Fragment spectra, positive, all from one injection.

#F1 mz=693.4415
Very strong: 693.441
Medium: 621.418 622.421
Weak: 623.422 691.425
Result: [M+Na]+ of C33H66O13; probably CCCCCCCCCCOCCOCCOCCOCCOCCOCCOCCOCCOCCOCCOCCC(=O)O or a near isomer. Retention 279 s.

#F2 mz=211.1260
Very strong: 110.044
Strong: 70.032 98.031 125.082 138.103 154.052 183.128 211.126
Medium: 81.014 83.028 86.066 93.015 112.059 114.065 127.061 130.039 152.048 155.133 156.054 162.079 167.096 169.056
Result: Not annotated. Retention 250 s.

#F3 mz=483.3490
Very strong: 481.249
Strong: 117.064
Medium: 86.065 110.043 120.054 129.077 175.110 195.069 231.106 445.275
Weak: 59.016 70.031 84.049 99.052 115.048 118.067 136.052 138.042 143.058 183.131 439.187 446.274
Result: Ion formula probably C31H47O4+. A better scan would help confirm this. Much of the strong signal is not assigned to this ion. Retention 240 s.

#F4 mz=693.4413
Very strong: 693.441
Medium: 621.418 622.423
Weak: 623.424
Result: [M+Na]+ of C33H66O13; probably CCCCCCCCCCOCCOCCOCCOCCOCCOCCOCCOCCOCCOCCOCCC(=O)O or a near isomer. Retention 277 s.

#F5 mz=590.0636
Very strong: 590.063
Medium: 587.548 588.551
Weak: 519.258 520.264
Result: Reads as inorganic or metal-containing ion. Retention 446 s.

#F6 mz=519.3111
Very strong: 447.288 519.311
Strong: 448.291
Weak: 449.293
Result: Ion C31H44NaO5+, likely [M+Na]+ of C31H44O5; structure open. A better scan would help confirm this. Retention 242 s.

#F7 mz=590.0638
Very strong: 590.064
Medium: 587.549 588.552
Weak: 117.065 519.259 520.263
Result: Reads as inorganic or metal-containing ion. Retention 445 s.

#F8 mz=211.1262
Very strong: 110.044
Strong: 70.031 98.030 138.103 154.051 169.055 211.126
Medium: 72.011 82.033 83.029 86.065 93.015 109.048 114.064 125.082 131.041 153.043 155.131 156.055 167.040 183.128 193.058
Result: No annotation. Retention 247 s.

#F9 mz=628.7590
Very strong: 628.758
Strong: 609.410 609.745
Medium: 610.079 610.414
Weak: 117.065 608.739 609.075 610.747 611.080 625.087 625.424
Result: Reads as inorganic or metal-containing ion. A better scan would help confirm this. Retention 455 s.

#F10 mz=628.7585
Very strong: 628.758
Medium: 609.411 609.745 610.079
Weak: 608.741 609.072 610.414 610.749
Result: Reads as inorganic or metal-containing ion. A better scan would help confirm this. Retention 457 s.

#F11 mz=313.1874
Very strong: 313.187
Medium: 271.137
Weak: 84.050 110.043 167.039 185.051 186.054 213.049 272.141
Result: Tentative formulas, best first: C13H29O8+, score 0.10. Retention 232 s.

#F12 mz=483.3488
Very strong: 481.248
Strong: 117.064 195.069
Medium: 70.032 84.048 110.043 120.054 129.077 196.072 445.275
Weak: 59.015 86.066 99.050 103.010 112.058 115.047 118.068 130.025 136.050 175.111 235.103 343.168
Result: Ion formula probably C31H47O4+. A better scan would help confirm this. Much of the strong signal is not assigned to this ion. Retention 242 s.

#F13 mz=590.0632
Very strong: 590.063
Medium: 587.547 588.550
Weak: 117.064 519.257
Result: Reads as inorganic or metal-containing ion. Retention 443 s.

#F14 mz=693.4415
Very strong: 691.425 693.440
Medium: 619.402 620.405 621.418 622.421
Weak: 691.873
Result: Ion formula probably C33H66NaO13+. Retention 281 s.

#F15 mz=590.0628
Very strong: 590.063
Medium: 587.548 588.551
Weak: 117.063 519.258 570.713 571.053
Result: Reads as inorganic or metal-containing ion. A better scan would help confirm this. Retention 442 s.

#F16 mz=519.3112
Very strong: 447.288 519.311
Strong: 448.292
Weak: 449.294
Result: Ion formula probably C31H44NaO5+. A better scan would help confirm this. Retention 240 s.

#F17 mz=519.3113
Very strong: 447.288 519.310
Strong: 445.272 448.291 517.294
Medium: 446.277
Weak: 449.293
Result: Ion formula probably C31H44NaO5+. A better scan would help confirm this. Retention 243 s.

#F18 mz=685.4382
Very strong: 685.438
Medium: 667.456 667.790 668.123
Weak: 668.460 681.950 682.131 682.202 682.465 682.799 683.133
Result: Composition C42H63NaO4P+; not identified further. Another ion of the same compound would help confirm this. Retention 496 s.

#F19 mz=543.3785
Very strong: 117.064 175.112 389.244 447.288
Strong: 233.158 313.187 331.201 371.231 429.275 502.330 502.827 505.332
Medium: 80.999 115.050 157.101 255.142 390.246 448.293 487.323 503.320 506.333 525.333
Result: Small ions: 157.101 C12H13+, 115.050 C4H7N2O2+. Retention 353 s.

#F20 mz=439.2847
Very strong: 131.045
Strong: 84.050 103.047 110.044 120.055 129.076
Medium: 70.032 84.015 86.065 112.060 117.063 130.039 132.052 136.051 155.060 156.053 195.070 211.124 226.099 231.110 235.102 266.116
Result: Small ions: 130.039 C7H4N3+. Retention 229 s.

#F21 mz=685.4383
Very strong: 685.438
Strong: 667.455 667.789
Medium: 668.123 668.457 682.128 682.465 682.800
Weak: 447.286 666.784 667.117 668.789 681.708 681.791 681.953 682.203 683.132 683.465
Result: Composition C42H63NaO4P+; not identified further. Another ion of the same compound would help confirm this. Much of the strong signal is not assigned to this ion. Retention 494 s.

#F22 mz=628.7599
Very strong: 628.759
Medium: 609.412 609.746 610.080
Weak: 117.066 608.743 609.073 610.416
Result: Reads as inorganic or metal-containing ion. A better scan would help confirm this. Retention 459 s.

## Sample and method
Species: Paenibacillus
Instrument: impact HD
Time: 48 h
Material: bacterial culture extract
Treatment: no additive
Medium: Nutrient Broth
Dataset: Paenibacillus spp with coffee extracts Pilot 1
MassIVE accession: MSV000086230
